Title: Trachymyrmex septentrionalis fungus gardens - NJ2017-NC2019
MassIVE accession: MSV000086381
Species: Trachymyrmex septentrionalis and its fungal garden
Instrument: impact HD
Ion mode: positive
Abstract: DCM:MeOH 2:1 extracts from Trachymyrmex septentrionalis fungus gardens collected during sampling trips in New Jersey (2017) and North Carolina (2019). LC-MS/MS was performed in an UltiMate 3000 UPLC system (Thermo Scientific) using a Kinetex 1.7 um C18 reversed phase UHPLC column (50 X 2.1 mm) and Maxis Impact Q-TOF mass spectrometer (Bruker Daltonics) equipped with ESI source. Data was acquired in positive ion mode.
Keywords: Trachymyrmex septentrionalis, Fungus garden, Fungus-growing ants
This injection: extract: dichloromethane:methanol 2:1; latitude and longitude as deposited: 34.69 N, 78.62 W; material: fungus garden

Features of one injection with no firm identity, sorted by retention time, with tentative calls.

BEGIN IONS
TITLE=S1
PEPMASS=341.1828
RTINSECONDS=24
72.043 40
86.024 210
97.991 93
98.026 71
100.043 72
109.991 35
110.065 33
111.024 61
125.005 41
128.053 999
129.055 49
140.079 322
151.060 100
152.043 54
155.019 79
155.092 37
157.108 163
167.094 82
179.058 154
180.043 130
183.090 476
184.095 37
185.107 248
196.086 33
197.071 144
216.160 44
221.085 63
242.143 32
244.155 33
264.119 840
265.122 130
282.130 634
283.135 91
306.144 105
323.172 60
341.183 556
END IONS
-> Losses from the precursor: H2O + NH3 to 306.144. By mass alone: 157.108 C6H13N4O+, 151.060 C5H11O5+, 86.024 C3H4NO2+.

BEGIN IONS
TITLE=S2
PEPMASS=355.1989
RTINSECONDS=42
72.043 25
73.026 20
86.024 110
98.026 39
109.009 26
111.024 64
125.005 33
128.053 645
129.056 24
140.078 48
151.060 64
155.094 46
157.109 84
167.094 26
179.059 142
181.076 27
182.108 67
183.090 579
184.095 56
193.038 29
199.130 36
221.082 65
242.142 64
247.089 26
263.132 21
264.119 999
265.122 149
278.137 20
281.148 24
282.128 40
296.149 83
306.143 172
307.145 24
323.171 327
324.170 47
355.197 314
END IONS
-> By mass alone: 157.109 C6H13N4O+, 151.060 C5H11O5+.

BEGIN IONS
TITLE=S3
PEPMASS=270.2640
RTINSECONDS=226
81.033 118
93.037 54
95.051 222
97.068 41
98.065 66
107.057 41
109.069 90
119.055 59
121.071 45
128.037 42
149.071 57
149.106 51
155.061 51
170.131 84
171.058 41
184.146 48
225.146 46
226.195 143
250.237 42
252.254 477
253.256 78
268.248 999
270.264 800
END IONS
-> Losses from the precursor: H2O to 252.254.

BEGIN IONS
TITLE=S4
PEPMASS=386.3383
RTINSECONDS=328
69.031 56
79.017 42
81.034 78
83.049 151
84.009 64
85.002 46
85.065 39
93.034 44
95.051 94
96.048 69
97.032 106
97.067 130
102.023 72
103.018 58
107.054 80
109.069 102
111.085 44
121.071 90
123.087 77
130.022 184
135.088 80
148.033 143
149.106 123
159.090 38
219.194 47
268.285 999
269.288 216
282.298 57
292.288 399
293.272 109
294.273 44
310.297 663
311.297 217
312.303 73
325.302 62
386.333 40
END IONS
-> By mass alone: 83.049 C5H7O+, 81.034 C5H5O+.

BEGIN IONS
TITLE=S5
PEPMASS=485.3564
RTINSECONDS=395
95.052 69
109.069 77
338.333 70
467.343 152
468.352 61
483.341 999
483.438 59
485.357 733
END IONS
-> Candidate ion formulas, none certain: C30H49N2OS+ (score 0.09, explains 46%).
